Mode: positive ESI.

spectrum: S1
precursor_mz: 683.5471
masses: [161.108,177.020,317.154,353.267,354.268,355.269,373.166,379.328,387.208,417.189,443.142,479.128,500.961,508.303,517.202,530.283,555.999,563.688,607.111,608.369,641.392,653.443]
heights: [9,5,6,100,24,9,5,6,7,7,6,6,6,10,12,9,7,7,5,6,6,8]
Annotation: Ion formula probably C38H76NaO8+. A better scan would help confirm this. It comes off at 313 s.

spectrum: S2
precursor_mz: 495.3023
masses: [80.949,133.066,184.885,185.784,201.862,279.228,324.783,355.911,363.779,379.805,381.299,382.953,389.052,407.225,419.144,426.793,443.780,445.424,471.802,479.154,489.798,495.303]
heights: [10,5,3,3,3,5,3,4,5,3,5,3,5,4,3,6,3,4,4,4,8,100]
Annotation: Ion formula C29H45NaO3P+; adduct and structure open. Another ion of the same compound would help confirm this. It comes off at 354 s.

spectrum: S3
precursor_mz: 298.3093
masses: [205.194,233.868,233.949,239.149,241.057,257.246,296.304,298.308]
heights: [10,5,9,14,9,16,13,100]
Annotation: Ion formula probably C19H40NO+. A better scan would help confirm this. It comes off at 340 s.

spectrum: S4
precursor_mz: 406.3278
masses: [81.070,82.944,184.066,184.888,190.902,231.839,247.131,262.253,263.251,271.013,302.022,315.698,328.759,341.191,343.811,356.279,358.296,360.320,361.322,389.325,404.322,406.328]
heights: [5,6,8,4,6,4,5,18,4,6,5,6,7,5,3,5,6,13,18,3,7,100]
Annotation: Neutral losses: CH2O2 to 360.320. Ion formula probably C25H44NO3+. A better scan would help confirm this. It comes off at 329 s.

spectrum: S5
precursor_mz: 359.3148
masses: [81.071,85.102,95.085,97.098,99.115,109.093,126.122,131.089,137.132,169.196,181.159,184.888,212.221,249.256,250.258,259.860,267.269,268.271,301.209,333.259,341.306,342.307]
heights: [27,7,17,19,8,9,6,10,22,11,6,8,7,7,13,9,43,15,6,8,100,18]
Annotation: Neutral losses: H2O to 341.306. Main product ions: 341.306 C21H41O3+, 267.269 C18H35O+. A weak lead: MG 18:0, C21H42O4, [M+H]+. It comes off at 334 s.

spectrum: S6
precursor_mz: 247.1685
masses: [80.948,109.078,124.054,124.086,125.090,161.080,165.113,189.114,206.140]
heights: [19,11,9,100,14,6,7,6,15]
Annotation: Ion formula probably C12H19N6+. A better scan would help confirm this. It comes off at 352 s.

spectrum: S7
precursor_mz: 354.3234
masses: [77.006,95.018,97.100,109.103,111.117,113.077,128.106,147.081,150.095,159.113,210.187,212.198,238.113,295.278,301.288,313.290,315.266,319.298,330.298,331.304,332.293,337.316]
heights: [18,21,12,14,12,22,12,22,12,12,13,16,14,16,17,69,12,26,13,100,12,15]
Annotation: By mass alone: 111.117 C8H15+, 109.103 C8H13+, 97.100 C7H13+. No formula scored well. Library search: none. It comes off at 318 s.

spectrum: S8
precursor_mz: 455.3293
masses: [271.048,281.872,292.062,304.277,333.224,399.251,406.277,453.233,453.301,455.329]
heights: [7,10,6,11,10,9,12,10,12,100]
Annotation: Ion formula probably C24H48NaO6+. Another ion of the same compound would help confirm this. It comes off at 322 s.

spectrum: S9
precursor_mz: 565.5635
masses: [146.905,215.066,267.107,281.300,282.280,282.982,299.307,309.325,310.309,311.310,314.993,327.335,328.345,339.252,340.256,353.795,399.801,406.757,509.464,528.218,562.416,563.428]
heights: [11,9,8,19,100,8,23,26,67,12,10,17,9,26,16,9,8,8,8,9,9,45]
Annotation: [M+H]+ of C36H72N2O2; a weak lead is N-[2-(hexadecanoylamino)ethyl]octadecanamide, CCCCCCCCCCCCCCCCCC(=O)NCCNC(=O)CCCCCCCCCCCCCCC or something close to it. A better scan would help confirm this. It comes off at 332 s.
Structure candidates for C36H72N2O2 [M+H]+, most likely first: 0.67 N-[2-(hexadecanoylamino)ethyl]octadecanamide, CCCCCCCCCCCCCCCCCC(=O)NCCNC(=O)CCCCCCCCCCCCCCC | 0.33 none of these

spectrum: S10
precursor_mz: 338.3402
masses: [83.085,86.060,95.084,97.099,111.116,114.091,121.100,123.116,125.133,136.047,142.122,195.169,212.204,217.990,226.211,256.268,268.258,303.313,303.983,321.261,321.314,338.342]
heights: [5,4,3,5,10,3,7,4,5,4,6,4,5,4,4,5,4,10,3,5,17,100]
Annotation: Neutral losses: NH3 to 321.314. A weak lead: FA 22:1 amide, C22H43NO, [M+H]+. It comes off at 355 s.

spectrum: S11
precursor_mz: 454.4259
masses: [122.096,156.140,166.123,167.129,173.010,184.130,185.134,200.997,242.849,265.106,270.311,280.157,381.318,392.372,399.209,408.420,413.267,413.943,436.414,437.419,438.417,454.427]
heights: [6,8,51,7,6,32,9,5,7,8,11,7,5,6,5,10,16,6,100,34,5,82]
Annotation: Neutral losses: H2O to 436.414. Main product ions: 436.414 C28H54NO2+, 408.420 C27H54NO+, 166.123 C10H16NO+, 156.140 C9H18NO+, 122.096 C8H12N+. Ion formula probably C28H56NO3+. It comes off at 353 s.

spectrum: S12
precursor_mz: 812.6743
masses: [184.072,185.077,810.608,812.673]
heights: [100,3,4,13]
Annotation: Lipid SM 42:3;O2 (C47H91N2O6P, [M+H]+); chains and positions are not fixed. The selected precursor is its M+1 isotope peak. It comes off at 331 s.

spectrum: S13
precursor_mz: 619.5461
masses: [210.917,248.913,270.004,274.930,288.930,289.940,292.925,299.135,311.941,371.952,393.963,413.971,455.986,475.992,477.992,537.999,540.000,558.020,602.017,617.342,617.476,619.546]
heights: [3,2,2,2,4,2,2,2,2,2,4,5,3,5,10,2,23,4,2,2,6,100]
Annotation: Reads as inorganic or metal-containing ion. A better scan would help confirm this. It comes off at 346 s.

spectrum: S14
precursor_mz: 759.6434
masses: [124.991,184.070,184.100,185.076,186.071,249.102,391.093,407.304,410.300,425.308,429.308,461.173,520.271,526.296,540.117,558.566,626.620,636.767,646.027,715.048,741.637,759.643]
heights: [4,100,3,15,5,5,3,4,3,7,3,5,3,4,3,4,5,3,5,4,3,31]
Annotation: Ion formula C43H88N2O6P+; adduct and structure open. A better scan would help confirm this. It comes off at 310 s.

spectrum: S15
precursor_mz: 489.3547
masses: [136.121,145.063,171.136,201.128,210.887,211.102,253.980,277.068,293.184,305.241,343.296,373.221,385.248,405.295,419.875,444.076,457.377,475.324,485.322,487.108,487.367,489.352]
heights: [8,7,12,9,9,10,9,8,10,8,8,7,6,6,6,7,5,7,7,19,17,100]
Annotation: Neutral losses: C6H10O4 to 343.296. Ion formula probably C30H49O5+. A better scan would help confirm this. It comes off at 307 s.

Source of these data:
Source: Homo sapiens
Instrument: maXis
Preparation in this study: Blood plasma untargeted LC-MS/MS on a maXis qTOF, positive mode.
Method: LC-MS/MS positive mode maXis
Clinical group: after antibiotics
Time: 030 min after dosing
Treatment: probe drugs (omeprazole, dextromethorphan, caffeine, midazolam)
Material: blood plasma
Title: INN - Drug Metabolism Blood
